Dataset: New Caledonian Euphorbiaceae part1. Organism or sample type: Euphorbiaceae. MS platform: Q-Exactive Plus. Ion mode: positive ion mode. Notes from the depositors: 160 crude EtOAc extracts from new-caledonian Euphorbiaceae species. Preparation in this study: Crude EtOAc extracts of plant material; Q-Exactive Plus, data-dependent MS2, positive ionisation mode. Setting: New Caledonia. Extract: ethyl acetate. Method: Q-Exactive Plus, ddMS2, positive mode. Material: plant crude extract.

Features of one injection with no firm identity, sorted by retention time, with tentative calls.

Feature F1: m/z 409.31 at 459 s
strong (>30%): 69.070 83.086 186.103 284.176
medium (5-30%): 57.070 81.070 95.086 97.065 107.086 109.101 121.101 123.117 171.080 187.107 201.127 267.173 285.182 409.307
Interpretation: Fragments with one fitting formula: 83.086 C6H11+, 69.070 C5H9+, 57.070 C4H9+. No confident formula. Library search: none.

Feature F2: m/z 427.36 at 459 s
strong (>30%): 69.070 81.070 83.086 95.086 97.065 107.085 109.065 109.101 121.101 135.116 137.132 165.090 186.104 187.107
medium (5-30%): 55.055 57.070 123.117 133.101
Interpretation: Fragments with one fitting formula: 83.086 C6H11+, 69.070 C5H9+, 57.070 C4H9+, 55.055 C4H7+. No confident formula. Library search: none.

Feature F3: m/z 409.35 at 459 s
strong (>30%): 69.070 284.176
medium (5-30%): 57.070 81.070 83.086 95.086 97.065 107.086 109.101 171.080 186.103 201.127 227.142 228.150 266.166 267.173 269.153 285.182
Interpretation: Fragments with one fitting formula: 83.086 C6H11+, 69.070 C5H9+, 57.070 C4H9+. No confident formula. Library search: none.

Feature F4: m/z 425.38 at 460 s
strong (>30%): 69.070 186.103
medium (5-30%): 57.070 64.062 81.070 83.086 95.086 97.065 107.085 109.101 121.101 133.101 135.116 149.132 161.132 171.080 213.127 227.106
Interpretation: Fragments with one fitting formula: 83.086 C6H11+, 69.070 C5H9+, 57.070 C4H9+. No confident formula. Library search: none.

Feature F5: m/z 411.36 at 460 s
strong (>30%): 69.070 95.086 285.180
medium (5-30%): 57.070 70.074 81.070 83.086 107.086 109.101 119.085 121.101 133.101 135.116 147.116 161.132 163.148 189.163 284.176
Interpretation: Fragments with one fitting formula: 83.086 C6H11+, 69.070 C5H9+, 57.070 C4H9+. No confident formula. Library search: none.

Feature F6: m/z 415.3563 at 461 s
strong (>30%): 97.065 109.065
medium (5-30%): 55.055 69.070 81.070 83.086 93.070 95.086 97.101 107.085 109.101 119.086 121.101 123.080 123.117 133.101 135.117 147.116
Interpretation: Fragments with one fitting formula: 97.101 C7H13+, 83.086 C6H11+, 69.070 C5H9+, 55.055 C4H7+. No confident formula. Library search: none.

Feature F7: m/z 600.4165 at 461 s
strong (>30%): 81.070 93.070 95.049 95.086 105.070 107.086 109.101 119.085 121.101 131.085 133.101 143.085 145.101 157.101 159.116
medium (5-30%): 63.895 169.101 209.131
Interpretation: No confident formula. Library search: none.

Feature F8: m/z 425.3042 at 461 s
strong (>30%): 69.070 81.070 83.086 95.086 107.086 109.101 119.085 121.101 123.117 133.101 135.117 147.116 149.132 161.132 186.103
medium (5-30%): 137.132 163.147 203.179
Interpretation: Fragments with one fitting formula: 83.086 C6H11+, 69.070 C5H9+. No confident formula. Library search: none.

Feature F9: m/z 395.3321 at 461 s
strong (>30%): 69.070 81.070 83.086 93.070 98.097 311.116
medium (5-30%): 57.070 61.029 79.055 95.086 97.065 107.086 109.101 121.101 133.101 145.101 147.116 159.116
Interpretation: Fragments with one fitting formula: 98.097 C6H12N+, 83.086 C6H11+, 69.070 C5H9+, 61.029 C2H5O2+, 57.070 C4H9+. No confident formula. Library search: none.

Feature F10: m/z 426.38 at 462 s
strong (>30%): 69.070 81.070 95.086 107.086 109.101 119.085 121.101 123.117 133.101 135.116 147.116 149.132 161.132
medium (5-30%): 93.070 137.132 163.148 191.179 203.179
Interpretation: Best ion formula, uncertain: C30H49O+. The selected precursor is its M+1 isotope peak.

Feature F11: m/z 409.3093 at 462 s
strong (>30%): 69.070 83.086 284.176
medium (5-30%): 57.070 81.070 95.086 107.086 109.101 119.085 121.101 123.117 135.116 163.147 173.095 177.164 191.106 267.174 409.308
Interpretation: Fragments with one fitting formula: 83.086 C6H11+, 69.070 C5H9+, 57.070 C4H9+. No confident formula. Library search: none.

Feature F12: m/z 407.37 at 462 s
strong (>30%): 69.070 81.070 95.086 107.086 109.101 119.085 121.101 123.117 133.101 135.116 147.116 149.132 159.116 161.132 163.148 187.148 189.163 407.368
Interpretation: Fragments with one fitting formula: 69.070 C5H9+. No confident formula. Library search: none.

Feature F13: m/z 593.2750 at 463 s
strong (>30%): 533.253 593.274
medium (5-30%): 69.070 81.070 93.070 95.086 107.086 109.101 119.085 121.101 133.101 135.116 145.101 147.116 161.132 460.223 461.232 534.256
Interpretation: Fragments with one fitting formula: 69.070 C5H9+. No confident formula. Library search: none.

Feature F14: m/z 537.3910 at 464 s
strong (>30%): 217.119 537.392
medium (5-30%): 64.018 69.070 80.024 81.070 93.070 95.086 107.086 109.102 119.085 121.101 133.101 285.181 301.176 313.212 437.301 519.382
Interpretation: Fragments with one fitting formula: 69.070 C5H9+. No confident formula. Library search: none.

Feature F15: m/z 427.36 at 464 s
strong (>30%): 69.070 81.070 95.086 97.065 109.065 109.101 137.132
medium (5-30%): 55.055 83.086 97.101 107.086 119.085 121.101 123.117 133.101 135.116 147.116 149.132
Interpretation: Fragments with one fitting formula: 97.101 C7H13+, 83.086 C6H11+, 69.070 C5H9+, 55.055 C4H7+. No confident formula. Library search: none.

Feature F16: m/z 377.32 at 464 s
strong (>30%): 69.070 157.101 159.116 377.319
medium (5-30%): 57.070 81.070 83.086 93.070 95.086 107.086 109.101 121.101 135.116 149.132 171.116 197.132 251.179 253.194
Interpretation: Fragments with one fitting formula: 83.086 C6H11+, 69.070 C5H9+, 57.070 C4H9+. No confident formula. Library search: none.

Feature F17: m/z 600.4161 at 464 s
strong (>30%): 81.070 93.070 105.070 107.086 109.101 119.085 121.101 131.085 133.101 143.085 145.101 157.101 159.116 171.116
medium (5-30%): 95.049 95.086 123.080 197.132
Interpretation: No confident formula. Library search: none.

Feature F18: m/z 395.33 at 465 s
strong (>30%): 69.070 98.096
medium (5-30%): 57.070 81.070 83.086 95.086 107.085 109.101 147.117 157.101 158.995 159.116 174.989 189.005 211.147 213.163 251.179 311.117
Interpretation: Fragments with one fitting formula: 98.096 C6H12N+, 83.086 C6H11+, 69.070 C5H9+, 57.070 C4H9+. No confident formula. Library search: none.

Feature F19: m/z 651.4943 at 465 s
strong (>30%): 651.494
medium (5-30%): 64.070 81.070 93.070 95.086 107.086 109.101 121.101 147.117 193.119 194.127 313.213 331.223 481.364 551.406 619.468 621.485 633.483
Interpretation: No confident formula. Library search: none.

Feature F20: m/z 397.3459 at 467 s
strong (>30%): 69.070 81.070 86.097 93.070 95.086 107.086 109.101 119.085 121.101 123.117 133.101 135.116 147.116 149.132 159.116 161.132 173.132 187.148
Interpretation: Fragments with one fitting formula: 86.097 C5H12N+, 69.070 C5H9+. Often a marker: 86.097 (leucine or isoleucine immonium); isomers are possible. No confident formula. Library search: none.

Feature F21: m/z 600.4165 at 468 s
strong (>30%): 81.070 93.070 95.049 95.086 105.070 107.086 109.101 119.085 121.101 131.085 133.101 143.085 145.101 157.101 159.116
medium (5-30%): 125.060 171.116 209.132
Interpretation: No confident formula. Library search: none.

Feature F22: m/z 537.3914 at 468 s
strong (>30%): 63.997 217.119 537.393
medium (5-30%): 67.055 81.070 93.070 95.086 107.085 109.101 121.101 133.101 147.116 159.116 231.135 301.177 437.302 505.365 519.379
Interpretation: No confident formula. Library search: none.

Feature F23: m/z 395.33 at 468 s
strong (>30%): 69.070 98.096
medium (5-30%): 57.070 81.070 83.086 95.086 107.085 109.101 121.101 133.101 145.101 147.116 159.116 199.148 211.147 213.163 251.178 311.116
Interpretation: Fragments with one fitting formula: 98.096 C6H12N+, 83.086 C6H11+, 69.070 C5H9+, 57.070 C4H9+. No confident formula. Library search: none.

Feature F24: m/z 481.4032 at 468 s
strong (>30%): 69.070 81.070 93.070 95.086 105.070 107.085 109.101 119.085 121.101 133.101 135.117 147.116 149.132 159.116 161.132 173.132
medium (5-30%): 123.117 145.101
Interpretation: Fragments with one fitting formula: 69.070 C5H9+. No confident formula. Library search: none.

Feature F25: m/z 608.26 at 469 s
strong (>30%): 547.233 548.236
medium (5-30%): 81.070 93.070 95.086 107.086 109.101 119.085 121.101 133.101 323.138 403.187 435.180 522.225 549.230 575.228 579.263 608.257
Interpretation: No confident formula. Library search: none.
